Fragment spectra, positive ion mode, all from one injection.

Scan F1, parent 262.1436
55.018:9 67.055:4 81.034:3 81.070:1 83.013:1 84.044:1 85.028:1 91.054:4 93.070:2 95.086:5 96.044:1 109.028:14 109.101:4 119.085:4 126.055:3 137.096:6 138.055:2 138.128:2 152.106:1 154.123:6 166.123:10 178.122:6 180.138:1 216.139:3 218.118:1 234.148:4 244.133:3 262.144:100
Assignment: Precursor loses H2O to 244.133, CO to 234.148, CH2O2 to 216.139. Likely formula C15H19NO3 ([M+H]+, ion C15H20NO3+). Retention 2.8 min.

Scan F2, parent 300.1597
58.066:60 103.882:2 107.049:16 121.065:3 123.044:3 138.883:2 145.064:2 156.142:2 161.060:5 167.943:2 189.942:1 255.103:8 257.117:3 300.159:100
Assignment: Likely C[N+]1(C)CCc2cc(O)c(O)cc2C1Cc1ccc(O)cc1 (C18H22NO3, [M]+). Likely class: Isoquinolines and derivatives. Retention 1.0 min.
Possible structures for C18H22NO3 [M]+ (probability): C[N+]1(C)CCc2cc(O)c(O)cc2C1Cc1ccc(O)cc1, p=0.74 | something else, p=0.26

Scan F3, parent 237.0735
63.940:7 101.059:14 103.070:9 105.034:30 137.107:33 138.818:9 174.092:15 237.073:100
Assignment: Ion formula probably C10H14NaO5+. This ion alone may not settle the call. Retention 0.7 min.

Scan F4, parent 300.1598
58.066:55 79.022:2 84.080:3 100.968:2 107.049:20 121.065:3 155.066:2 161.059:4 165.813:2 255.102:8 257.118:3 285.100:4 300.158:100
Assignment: Precursor loses C2H7N to 255.102. Likely C[N+]1(C)CCc2cc(O)c(O)cc2C1Cc1ccc(O)cc1 (C18H22NO3, [M]+). Likely class: Isoquinolines and derivatives. Retention 0.7 min.
Possible structures for C18H22NO3 [M]+ (probability): C[N+]1(C)CCc2cc(O)c(O)cc2C1Cc1ccc(O)cc1, p=0.73 | something else, p=0.27

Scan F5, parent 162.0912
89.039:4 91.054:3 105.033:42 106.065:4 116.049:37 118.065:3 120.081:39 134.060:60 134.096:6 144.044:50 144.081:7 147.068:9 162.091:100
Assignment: Precursor loses H2O to 144.081, C2H4 to 134.060, C2H2O to 120.081, C2H6O to 116.049. Likely formula C10H11NO ([M+H]+, ion C10H12NO+). Retention 1.7 min.

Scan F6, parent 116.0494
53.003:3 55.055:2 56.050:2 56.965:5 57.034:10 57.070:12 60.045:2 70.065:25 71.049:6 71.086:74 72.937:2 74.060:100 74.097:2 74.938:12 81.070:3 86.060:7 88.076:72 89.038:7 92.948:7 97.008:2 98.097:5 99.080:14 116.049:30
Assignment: Ion formula probably C8H6N+. Possibly formed in the source. Retention 2.4 min.

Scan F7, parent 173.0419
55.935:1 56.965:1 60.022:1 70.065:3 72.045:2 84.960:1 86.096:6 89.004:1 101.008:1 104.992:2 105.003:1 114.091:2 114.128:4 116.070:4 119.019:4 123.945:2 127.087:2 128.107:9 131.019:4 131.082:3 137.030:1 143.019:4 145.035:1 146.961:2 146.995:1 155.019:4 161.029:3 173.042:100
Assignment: No annotation. Retention 0.3 min.

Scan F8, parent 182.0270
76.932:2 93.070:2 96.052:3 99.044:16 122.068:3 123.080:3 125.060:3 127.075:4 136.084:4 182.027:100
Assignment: Tentative formulas, best first: C8H8NO2S+ (23% of fragment height). Retention 1.4 min.

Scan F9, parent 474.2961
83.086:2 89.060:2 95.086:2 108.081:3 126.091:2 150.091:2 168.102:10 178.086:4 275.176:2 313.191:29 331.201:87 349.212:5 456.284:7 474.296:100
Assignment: By mass alone: 168.102 C9H14NO2+. Tentative formulas, best first: C26H40N3O5+ (86% of fragment height). If right, neutral C26H39N3O5, [M+H]+. Retention 3.9 min.

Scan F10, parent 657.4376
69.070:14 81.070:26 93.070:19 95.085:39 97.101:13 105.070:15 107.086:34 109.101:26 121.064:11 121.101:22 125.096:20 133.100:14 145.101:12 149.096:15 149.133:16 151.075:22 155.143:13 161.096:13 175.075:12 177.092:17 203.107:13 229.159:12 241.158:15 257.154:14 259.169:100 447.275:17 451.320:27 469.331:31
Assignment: By mass alone: 107.086 C8H11+, 95.085 C7H11+, 81.070 C6H9+. Tentative formulas, best first: C39H61O8+ (88% of fragment height). Retention 6.2 min.

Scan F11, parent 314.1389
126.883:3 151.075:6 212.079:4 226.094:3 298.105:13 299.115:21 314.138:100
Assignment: Composition C18H20NO4+; not identified further. This scan alone may not settle the call. Retention 2.1 min.

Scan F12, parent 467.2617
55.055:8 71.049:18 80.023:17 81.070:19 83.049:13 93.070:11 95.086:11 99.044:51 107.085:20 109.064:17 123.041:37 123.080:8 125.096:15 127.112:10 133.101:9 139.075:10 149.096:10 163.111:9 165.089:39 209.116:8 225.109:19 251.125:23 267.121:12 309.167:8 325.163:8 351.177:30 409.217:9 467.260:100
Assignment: Ion formula probably C23H40NaO8+. Retention 4.5 min.

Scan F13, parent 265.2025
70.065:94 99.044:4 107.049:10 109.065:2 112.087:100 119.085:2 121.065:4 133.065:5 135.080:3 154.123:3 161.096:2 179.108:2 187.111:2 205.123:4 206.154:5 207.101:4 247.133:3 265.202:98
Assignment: By mass alone: 112.087 C5H10N3+, 70.065 C4H8N+. Commonly read as 70.065 (proline immonium), though other structures fit. Tentative formulas, best first: C14H25N4O+ (79% of fragment height). Retention 3.2 min.

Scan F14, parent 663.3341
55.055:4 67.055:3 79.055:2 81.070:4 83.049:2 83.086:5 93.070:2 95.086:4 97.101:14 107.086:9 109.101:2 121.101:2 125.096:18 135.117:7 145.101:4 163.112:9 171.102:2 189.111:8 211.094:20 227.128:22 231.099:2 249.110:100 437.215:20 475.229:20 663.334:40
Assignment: Ion formula probably C33H52NaO12+. This ion alone may not settle the call. Retention 6.0 min.

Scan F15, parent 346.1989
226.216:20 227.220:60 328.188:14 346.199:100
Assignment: Precursor loses H2O to 328.188. Composition C18H29NNaO4+; not identified further. This ion alone may not settle the call. Retention 4.9 min.

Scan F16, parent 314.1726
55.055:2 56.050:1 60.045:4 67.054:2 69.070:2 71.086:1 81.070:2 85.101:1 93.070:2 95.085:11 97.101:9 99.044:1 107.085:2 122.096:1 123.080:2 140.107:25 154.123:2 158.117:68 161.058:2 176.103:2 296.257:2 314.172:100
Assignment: By mass alone: 158.117 C8H16NO2+, 140.107 C8H14NO+, 95.085 C7H11+. Retention 4.8 min.

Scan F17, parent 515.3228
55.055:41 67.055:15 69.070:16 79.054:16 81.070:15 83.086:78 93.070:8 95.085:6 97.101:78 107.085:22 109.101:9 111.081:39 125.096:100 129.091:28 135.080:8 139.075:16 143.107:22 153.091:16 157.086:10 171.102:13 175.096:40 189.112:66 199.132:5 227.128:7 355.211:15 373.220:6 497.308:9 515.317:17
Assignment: By mass alone: 125.096 C8H13O+, 97.101 C7H13+, 83.086 C6H11+. Tentative formulas, best first: C27H47O9+ (87% of fragment height); C28H43N4O5+ (84% of fragment height). Retention 5.2 min.

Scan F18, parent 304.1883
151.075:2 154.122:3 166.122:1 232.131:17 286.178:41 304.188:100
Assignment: Precursor loses H2O to 286.178. Ion formula probably C16H27NNaO3+. Retention 4.5 min.

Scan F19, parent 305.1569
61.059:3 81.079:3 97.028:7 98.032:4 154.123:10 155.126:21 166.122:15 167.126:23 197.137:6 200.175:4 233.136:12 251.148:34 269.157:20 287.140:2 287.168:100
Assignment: By mass alone: 166.122 C10H16NO+, 154.123 C9H16NO+, 97.028 C5H5O2+. Retention 1.5 min.

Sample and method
Source given for the study: environmental samples
Acquired on: Q Exactive
Sample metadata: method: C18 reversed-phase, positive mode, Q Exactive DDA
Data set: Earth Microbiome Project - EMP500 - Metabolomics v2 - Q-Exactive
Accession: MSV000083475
